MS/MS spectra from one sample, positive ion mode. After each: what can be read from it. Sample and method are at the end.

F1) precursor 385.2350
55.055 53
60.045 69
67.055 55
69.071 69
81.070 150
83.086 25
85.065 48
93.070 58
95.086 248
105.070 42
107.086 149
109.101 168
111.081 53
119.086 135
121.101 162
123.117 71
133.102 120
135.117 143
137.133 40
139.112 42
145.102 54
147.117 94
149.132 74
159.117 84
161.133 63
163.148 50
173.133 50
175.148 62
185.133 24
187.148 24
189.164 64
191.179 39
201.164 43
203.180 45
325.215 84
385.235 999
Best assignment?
Low-mass fragments fit 173.133 C13H17+, 163.148 C12H19+, 137.133 C10H17+, 119.086 C9H11+, 111.081 C7H11O+, 109.101 C8H13+, 107.086 C8H11+, 105.070 C8H9+, 95.086 C7H11+, 93.070 C7H9+, 85.065 C5H9O+, 83.086 C6H11+, 81.070 C6H9+, 69.071 C5H9+, 67.055 C5H7+, 60.045 C2H6NO+, 55.055 C4H7+. It comes off at 358 s.

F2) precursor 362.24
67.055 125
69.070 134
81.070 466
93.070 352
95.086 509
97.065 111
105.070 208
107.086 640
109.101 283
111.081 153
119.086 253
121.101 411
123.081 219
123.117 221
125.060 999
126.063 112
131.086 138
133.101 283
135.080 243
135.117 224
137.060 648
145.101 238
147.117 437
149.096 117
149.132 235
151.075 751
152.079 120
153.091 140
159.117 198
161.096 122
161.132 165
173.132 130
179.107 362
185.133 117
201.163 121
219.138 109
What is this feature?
Ion formula probably C22H33O4+. What was isolated is the M+1 isotope of that ion. (p = 0.81). It comes off at 359 s.

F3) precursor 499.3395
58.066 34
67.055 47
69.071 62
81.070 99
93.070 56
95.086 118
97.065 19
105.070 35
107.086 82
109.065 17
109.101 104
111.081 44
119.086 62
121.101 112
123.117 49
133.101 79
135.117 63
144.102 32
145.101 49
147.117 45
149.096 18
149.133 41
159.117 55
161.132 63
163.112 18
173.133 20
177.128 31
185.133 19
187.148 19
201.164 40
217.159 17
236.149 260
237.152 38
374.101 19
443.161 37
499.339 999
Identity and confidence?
Low-mass fragments fit 173.133 C13H17+, 144.102 C7H14NO2+, 119.086 C9H11+, 111.081 C7H11O+, 109.101 C8H13+, 109.065 C7H9O+, 107.086 C8H11+, 105.070 C8H9+, 97.065 C6H9O+, 95.086 C7H11+, 93.070 C7H9+, 81.070 C6H9+, 69.071 C5H9+, 67.055 C5H7+, 58.066 C3H8N+. It comes off at 361 s.

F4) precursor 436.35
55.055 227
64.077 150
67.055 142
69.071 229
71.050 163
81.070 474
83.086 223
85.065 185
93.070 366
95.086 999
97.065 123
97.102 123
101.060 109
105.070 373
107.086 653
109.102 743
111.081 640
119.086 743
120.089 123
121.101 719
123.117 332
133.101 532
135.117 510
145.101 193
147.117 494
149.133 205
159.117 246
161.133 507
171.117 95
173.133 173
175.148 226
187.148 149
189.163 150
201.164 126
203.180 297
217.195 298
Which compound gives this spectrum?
Low-mass fragments fit 173.133 C13H17+, 171.117 C13H15+, 119.086 C9H11+, 111.081 C7H11O+, 109.102 C8H13+, 107.086 C8H11+, 105.070 C8H9+, 101.060 C5H9O2+, 97.102 C7H13+, 97.065 C6H9O+, 95.086 C7H11+, 93.070 C7H9+, 85.065 C5H9O+, 83.086 C6H11+, 81.070 C6H9+, 71.050 C4H7O+, 69.071 C5H9+, 67.055 C5H7+, 55.055 C4H7+. It comes off at 364 s.

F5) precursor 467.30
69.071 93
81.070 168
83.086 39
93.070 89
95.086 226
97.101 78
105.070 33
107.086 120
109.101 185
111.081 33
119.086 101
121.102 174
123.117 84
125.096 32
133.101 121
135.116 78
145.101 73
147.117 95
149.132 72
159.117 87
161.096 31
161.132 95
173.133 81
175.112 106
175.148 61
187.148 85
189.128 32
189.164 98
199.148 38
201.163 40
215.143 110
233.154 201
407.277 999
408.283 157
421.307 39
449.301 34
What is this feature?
Low-mass fragments fit 173.133 C13H17+, 119.086 C9H11+, 109.101 C8H13+, 107.086 C8H11+, 97.101 C7H13+, 95.086 C7H11+, 93.070 C7H9+, 81.070 C6H9+, 69.071 C5H9+. It comes off at 368 s.

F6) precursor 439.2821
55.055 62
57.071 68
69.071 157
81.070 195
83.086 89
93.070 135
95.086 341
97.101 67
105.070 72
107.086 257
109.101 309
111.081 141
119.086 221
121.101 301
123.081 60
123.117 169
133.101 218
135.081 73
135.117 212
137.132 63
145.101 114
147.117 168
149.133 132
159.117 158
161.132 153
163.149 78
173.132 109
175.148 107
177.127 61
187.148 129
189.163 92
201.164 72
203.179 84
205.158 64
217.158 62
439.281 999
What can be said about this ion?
Low-mass fragments fit 173.132 C13H17+, 163.149 C12H19+, 137.132 C10H17+, 135.081 C9H11O+, 123.081 C8H11O+, 119.086 C9H11+, 111.081 C7H11O+, 109.101 C8H13+, 107.086 C8H11+, 105.070 C8H9+, 97.101 C7H13+, 95.086 C7H11+, 93.070 C7H9+, 83.086 C6H11+, 81.070 C6H9+, 69.071 C5H9+, 57.071 C4H9+, 55.055 C4H7+. It comes off at 369 s.

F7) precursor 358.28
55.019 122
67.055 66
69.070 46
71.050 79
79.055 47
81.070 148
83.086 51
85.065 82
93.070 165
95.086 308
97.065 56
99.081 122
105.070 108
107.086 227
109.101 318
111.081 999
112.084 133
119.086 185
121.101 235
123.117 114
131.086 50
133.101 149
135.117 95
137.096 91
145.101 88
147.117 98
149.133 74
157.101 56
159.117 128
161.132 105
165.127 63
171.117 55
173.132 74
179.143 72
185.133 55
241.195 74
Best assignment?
Low-mass fragments fit 157.101 C12H13+, 131.086 C10H11+, 119.086 C9H11+, 111.081 C7H11O+, 109.101 C8H13+, 107.086 C8H11+, 105.070 C8H9+, 99.081 C6H11O+, 97.065 C6H9O+, 95.086 C7H11+, 93.070 C7H9+, 85.065 C5H9O+, 83.086 C6H11+, 81.070 C6H9+, 71.050 C4H7O+, 67.055 C5H7+, 55.019 C3H3O+. It comes off at 369 s.

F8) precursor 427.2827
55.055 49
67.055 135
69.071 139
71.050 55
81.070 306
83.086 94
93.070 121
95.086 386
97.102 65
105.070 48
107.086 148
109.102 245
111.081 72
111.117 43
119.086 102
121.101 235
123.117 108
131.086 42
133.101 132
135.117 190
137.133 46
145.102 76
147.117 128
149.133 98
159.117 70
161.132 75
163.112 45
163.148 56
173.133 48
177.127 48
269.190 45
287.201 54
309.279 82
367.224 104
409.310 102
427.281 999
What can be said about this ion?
Low-mass fragments fit 173.133 C13H17+, 163.148 C12H19+, 137.133 C10H17+, 131.086 C10H11+, 119.086 C9H11+, 111.117 C8H15+, 111.081 C7H11O+, 109.102 C8H13+, 107.086 C8H11+, 105.070 C8H9+, 97.102 C7H13+, 95.086 C7H11+, 93.070 C7H9+, 83.086 C6H11+, 81.070 C6H9+, 71.050 C4H7O+, 69.071 C5H9+, 67.055 C5H7+, 55.055 C4H7+. It comes off at 370 s.

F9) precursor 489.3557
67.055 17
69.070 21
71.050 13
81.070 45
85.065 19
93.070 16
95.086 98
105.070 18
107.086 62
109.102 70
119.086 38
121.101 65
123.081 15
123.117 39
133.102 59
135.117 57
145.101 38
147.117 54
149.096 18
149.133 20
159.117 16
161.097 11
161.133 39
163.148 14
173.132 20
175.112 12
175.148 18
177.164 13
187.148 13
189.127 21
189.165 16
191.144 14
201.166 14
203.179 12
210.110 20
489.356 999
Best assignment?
Low-mass fragments fit 173.132 C13H17+, 163.148 C12H19+, 123.081 C8H11O+, 119.086 C9H11+, 109.102 C8H13+, 107.086 C8H11+, 105.070 C8H9+, 95.086 C7H11+, 93.070 C7H9+, 85.065 C5H9O+, 81.070 C6H9+, 71.050 C4H7O+, 69.070 C5H9+, 67.055 C5H7+. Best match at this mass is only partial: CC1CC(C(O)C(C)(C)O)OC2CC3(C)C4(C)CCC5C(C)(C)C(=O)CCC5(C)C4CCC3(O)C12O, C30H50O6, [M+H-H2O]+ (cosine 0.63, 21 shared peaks). It comes off at 375 s.

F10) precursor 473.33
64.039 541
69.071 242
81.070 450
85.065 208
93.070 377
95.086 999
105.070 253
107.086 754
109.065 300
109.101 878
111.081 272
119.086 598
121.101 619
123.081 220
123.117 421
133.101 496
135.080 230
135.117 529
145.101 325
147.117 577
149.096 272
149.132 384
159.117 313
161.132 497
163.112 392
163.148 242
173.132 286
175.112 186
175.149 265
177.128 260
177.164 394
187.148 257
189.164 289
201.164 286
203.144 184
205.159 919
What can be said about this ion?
Low-mass fragments fit 173.132 C13H17+, 163.148 C12H19+, 163.112 C11H15O+, 135.080 C9H11O+, 123.081 C8H11O+, 119.086 C9H11+, 111.081 C7H11O+, 109.101 C8H13+, 109.065 C7H9O+, 107.086 C8H11+, 105.070 C8H9+, 95.086 C7H11+, 93.070 C7H9+, 85.065 C5H9O+, 81.070 C6H9+, 69.071 C5H9+. It comes off at 375 s.

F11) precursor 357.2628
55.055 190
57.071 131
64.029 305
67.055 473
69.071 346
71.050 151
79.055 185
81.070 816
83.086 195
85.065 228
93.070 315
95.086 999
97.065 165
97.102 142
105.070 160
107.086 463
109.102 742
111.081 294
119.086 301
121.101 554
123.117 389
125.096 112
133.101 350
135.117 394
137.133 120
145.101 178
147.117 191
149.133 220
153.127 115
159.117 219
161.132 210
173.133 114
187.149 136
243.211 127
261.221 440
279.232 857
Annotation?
Low-mass fragments fit 173.133 C13H17+, 137.133 C10H17+, 125.096 C8H13O+, 119.086 C9H11+, 111.081 C7H11O+, 109.102 C8H13+, 107.086 C8H11+, 105.070 C8H9+, 97.102 C7H13+, 97.065 C6H9O+, 95.086 C7H11+, 93.070 C7H9+, 85.065 C5H9O+, 83.086 C6H11+, 81.070 C6H9+, 79.055 C6H7+, 71.050 C4H7O+, 69.071 C5H9+, 67.055 C5H7+, 57.071 C4H9+, 55.055 C4H7+. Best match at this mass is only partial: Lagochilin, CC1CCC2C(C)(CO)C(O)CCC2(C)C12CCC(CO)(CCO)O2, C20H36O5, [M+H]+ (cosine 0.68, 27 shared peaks). It comes off at 378 s.

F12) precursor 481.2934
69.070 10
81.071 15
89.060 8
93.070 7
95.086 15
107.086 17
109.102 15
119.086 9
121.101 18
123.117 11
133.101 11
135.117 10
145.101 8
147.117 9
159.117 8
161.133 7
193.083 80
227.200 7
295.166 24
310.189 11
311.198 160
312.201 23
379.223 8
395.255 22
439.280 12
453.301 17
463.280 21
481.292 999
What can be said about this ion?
Low-mass fragments fit 119.086 C9H11+, 109.102 C8H13+, 107.086 C8H11+, 95.086 C7H11+, 89.060 C4H9O2+, 81.071 C6H9+, 69.070 C5H9+. It comes off at 381 s.

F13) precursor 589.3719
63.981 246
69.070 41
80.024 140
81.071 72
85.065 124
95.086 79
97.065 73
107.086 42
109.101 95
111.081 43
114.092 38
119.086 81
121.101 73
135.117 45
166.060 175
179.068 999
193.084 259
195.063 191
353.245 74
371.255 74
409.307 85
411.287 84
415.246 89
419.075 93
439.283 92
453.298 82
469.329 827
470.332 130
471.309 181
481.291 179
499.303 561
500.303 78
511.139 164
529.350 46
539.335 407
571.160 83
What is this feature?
Low-mass fragments fit 119.086 C9H11+, 109.101 C8H13+, 97.065 C6H9O+, 95.086 C7H11+, 85.065 C5H9O+, 81.071 C6H9+. It comes off at 382 s.

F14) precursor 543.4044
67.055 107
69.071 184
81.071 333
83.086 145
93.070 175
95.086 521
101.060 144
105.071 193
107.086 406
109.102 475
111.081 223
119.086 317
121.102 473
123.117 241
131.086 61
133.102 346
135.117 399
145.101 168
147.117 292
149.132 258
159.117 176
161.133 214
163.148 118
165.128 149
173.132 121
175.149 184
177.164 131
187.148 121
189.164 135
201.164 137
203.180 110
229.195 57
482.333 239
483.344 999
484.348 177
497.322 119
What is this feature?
Low-mass fragments fit 173.132 C13H17+, 165.128 C11H17O+, 163.148 C12H19+, 131.086 C10H11+, 119.086 C9H11+, 111.081 C7H11O+, 109.102 C8H13+, 107.086 C8H11+, 105.071 C8H9+, 101.060 C5H9O2+, 95.086 C7H11+, 93.070 C7H9+, 83.086 C6H11+, 81.071 C6H9+, 69.071 C5H9+, 67.055 C5H7+. It comes off at 386 s.

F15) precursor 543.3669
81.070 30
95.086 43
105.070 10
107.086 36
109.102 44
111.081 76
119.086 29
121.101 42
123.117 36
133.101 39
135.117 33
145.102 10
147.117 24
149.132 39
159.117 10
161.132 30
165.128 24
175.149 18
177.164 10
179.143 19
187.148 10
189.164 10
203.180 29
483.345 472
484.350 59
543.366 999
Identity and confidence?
Low-mass fragments fit 165.128 C11H17O+, 119.086 C9H11+, 111.081 C7H11O+, 109.102 C8H13+, 107.086 C8H11+, 95.086 C7H11+, 81.070 C6H9+. It comes off at 386 s.

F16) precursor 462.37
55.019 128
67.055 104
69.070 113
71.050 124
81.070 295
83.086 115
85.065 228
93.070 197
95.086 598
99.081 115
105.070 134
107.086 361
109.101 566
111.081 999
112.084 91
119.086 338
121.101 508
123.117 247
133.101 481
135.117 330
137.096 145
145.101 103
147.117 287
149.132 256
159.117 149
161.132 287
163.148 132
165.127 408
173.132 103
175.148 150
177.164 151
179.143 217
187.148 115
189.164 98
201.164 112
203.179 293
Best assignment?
Low-mass fragments fit 173.132 C13H17+, 163.148 C12H19+, 119.086 C9H11+, 111.081 C7H11O+, 109.101 C8H13+, 107.086 C8H11+, 105.070 C8H9+, 99.081 C6H11O+, 95.086 C7H11+, 93.070 C7H9+, 85.065 C5H9O+, 83.086 C6H11+, 81.070 C6H9+, 71.050 C4H7O+, 69.070 C5H9+, 67.055 C5H7+, 55.019 C3H3O+. It comes off at 387 s.

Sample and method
Organism or sample type: Euphorbiaceae
MS platform: Q-Exactive Plus
Preparation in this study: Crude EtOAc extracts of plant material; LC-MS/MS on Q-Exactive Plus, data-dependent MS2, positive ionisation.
Setting: New Caledonia
Extract: ethyl acetate
Material: plant crude extract
Method: Q-Exactive Plus, ddMS2, positive mode
Data set: New Caledonian Euphorbiaceae part2
